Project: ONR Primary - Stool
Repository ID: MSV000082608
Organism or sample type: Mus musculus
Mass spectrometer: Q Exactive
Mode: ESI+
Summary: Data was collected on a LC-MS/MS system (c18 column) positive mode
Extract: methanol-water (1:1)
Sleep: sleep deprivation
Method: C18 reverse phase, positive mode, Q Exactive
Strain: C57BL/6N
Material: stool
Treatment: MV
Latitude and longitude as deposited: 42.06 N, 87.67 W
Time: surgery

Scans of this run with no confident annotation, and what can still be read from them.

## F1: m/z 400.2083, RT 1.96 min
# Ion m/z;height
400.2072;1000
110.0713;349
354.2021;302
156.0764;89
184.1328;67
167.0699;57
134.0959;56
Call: C18H30N3O7+; most likely C18H29N3O7 as [M+H]+. No structure assigned. This scan alone may not settle the call. Confidence 0.73.
Chance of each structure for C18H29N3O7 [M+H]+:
  O=C(CCCCCCCC(=O)OCC(O)CO)NC(Cc1cnc[nH]1)C(=O)O (in silico), p=9%
  CCC(CO)(CO)COC(=O)CCCCC(=O)NC(Cc1cnc[nH]1)C(=O)O (in silico), p=3%
  something else, p=88%
Peak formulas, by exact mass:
  110.0713 C5H8N3+
  134.0959 C9H12N+
  156.0764 C6H10N3O2+
  167.0699 C9H11O3+
  184.1328 C10H18NO2+
  354.2021 C17H28N3O5+ (loss of CH2O2)
  400.2072 precursor

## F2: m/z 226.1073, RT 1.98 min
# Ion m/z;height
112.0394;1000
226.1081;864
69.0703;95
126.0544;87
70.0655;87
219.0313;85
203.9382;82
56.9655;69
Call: Best ion formula, uncertain: C11H16NO4+. Confidence 0.65.
Peak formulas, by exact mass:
  69.0703 C5H9+
  70.0655 C4H8N+
  112.0394 C5H6NO2+
  126.0544 C6H8NO2+
  226.1081 precursor

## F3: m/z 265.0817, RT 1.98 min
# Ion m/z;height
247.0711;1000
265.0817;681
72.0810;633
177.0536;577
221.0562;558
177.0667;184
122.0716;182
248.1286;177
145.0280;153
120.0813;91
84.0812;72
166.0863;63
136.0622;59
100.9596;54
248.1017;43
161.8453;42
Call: Best ion formula, uncertain: C12H13N2O5+. Confidence 0.64.
Peak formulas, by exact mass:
  120.0813 C8H10N+
  145.0280 C9H5O2+
  166.0863 C9H12NO2+ (loss of C3HNO3)
  177.0667 C9H9N2O2+ (loss of C3H4O3)
  221.0562 C10H9N2O4+ (loss of C2H4O)
  247.0711 C12H11N2O4+ (loss of H2O)
  265.0817 precursor

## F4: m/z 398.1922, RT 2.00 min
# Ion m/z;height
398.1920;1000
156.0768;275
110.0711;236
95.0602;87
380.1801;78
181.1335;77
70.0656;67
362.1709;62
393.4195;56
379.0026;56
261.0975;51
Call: C18H28N3O7+; most likely C18H27N3O7 as [M+H]+. No structure assigned. This scan alone may not settle the call. Confidence 0.86.
Peak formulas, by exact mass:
  70.0656 C4H8N+
  95.0602 C5H7N2+
  110.0711 C5H8N3+
  156.0768 C6H10N3O2+
  181.1335 C10H17N2O+
  261.0975 C11H17O7+
  362.1709 C18H24N3O5+ (loss of 2 H2O)
  398.1920 precursor

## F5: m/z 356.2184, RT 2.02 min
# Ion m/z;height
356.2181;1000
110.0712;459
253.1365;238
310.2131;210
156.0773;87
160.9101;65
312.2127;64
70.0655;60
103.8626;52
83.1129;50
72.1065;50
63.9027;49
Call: C17H30N3O5+; most likely C17H29N3O5 as [M+H]+. No structure assigned. Class: Carboxylic acids and derivatives. This scan alone may not settle the call. Confidence 0.78.
Peak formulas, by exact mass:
  70.0655 C4H8N+
  110.0712 C5H8N3+
  156.0773 C6H10N3O2+
  310.2131 C16H28N3O3+ (loss of CH2O2)
  356.2181 precursor

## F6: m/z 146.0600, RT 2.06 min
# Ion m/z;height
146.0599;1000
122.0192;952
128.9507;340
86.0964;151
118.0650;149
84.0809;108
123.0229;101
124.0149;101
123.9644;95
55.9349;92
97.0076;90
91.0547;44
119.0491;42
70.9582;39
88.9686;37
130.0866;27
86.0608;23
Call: Composition C9H8NO+; not identified further. This scan alone may not settle the call. Much of the strong signal is not assigned to this ion.

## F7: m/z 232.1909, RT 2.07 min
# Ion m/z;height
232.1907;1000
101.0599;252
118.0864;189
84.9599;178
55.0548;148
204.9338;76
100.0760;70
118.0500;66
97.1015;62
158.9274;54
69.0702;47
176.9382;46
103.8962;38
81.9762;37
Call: Best ion formula, uncertain: C12H26NO3+. Confidence 0.58.
Peak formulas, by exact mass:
  55.0548 C4H7+
  69.0702 C5H9+
  97.1015 C7H13+
  100.0760 C5H10NO+
  101.0599 C5H9O2+
  118.0500 C4H8NO3+
  118.0864 C5H12NO2+
  232.1907 precursor

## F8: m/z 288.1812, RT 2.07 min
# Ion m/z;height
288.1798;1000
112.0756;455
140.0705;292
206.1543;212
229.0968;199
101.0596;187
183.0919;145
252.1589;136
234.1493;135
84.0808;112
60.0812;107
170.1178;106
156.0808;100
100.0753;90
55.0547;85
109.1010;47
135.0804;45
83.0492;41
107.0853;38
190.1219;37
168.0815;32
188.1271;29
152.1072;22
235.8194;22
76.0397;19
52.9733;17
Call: C14H26NO5+; most likely C14H25NO5 as [M+H]+. No structure assigned. This scan alone may not settle the call. Confidence 0.78.
Peak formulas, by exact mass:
  55.0547 C4H7+
  60.0812 C3H10N+
  76.0397 C2H6NO2+
  83.0492 C5H7O+
  84.0808 C5H10N+
  100.0753 C5H10NO+
  101.0596 C5H9O2+
  107.0853 C8H11+
  109.1010 C8H13+
  112.0756 C6H10NO+
  135.0804 C9H11O+
  140.0705 C7H10NO2+
  152.1072 C9H14NO+
  156.0808 C11H10N+
  170.1178 C9H16NO2+
  190.1219 C12H16NO+ (loss of C2H10O4)
  206.1543 C13H20NO+ (loss of CH6O4)
  234.1493 C14H20NO2+ (loss of 3 H2O)
  252.1589 C14H22NO3+ (loss of 2 H2O)
  288.1798 precursor

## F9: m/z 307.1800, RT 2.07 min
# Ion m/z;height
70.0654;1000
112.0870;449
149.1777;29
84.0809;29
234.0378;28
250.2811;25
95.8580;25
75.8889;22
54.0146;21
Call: Small ions: 112.0870 C5H10N3+, 70.0654 C4H8N+. Often a marker: 70.0654 (proline immonium); isomers are possible. No confident formula. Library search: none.

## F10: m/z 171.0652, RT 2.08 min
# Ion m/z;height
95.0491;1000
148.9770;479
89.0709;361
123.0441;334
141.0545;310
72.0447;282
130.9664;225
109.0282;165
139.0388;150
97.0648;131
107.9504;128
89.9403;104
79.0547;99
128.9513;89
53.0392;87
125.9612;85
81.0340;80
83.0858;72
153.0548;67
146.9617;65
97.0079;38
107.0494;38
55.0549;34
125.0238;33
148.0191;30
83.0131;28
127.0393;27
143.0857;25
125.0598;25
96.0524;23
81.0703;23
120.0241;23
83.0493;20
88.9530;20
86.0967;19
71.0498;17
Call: C8H11O4+; most likely C8H10O4 as [M+H]+. No structure assigned. Confidence 0.79.
Chance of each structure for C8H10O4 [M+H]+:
  6-hydroxy-4,6,7,8-tetrahydro-1,3-benzodioxin-5-one, O=C1C2=C(CCC1O)OCOC2, p=10%
  something else, p=90%
Peak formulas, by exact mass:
  53.0392 C4H5+
  79.0547 C6H7+ (loss of C2H4O4)
  81.0340 C5H5O+ (loss of C3H6O3)
  83.0858 C6H11+ (loss of C2O4)
  95.0491 C6H7O+ (loss of C2H4O3)
  97.0648 C6H9O+ (loss of C2H2O3)
  109.0282 C6H5O2+ (loss of C2H6O2)
  123.0441 C7H7O2+ (loss of CH4O2)
  139.0388 C7H7O3+ (loss of CH4O)
  141.0545 C7H9O3+ (loss of CH2O)
  153.0548 C8H9O3+ (loss of H2O)

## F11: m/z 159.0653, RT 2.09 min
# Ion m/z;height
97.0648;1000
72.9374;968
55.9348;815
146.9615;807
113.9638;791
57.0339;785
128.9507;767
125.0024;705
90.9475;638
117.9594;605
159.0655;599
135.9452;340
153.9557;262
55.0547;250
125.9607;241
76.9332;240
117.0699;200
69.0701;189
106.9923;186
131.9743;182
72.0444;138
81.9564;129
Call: Best ion formula, uncertain: C7H11O4+. This scan alone may not settle the call.

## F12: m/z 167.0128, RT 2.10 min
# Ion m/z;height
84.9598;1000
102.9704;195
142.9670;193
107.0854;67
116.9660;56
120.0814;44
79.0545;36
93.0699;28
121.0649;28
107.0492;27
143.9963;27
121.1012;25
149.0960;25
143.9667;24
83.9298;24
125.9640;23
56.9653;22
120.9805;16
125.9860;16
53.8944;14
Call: Probably not a sample metabolite as such: calcium adduct ion, CaC5H7N2O2+. Confidence 0.86.

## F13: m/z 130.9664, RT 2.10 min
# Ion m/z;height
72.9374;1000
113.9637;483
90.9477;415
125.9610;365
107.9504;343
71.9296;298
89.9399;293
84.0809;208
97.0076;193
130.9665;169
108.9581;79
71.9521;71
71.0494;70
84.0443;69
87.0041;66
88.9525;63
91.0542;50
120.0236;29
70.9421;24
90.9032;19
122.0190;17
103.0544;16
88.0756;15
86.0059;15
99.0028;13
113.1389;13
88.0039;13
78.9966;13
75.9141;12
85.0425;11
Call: Likely inorganic or metal-containing ion. Confidence 0.80.

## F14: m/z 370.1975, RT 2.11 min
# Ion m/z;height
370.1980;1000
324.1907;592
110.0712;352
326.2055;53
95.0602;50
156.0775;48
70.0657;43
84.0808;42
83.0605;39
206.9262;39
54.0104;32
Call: C17H28N3O6+; most likely C17H27N3O6 as [M+H]+. No structure assigned. Class: Carboxylic acids and derivatives. Confidence 0.88.
Chance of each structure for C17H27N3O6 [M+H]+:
  O=C(O)CCCCCCCCC(O)C(=O)NC(Cc1cnc[nH]1)C(=O)O (in silico), p=9%
  O=C(O)CCCCCCCC(O)CC(=O)NC(Cc1cnc[nH]1)C(=O)O (in silico), p=5%
  something else, p=86%
Peak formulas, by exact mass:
  70.0657 C4H8N+
  83.0605 C4H7N2+
  84.0808 C5H10N+
  95.0602 C5H7N2+
  110.0712 C5H8N3+
  156.0775 C6H10N3O2+
  324.1907 C16H26N3O4+ (loss of CH2O2)
  370.1980 precursor

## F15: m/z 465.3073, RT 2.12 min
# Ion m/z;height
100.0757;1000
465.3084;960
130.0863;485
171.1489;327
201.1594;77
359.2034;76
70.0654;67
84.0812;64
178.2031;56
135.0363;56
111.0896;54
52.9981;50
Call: C24H41N4O5+; most likely C24H40N4O5 as [M+H]+. No structure assigned. This scan alone may not settle the call. Confidence 0.71.
Peak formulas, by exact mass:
  70.0654 C4H8N+
  84.0812 C5H10N+
  100.0757 C5H10NO+
  130.0863 C6H12NO2+
  171.1489 C9H19N2O+
  201.1594 C10H21N2O2+
  465.3084 precursor

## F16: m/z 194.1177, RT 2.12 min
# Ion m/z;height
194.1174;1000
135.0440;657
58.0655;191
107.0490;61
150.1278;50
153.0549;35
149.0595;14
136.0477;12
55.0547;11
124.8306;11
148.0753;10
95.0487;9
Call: [M]+ of C11H16NO2; a weak lead is (4-carboxyphenyl)methyl-trimethylazanium, C[N+](C)(C)Cc1ccc(C(=O)O)cc1 or something close to it. Confidence 0.52.
Chance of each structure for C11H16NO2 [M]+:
  (4-carboxyphenyl)methyl-trimethylazanium, C[N+](C)(C)Cc1ccc(C(=O)O)cc1, p=49%
  (3-carboxyphenyl)methyl-trimethylazanium, C[N+](C)(C)Cc1cccc(C(=O)O)c1, p=6%
  something else, p=45%
Peak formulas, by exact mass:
  58.0655 C3H8N+
  107.0490 C7H7O+ (loss of C4H9NO)
  135.0440 C8H7O2+ (loss of C3H9N)
  150.1278 C10H16N+ (loss of CO2)
  194.1174 precursor
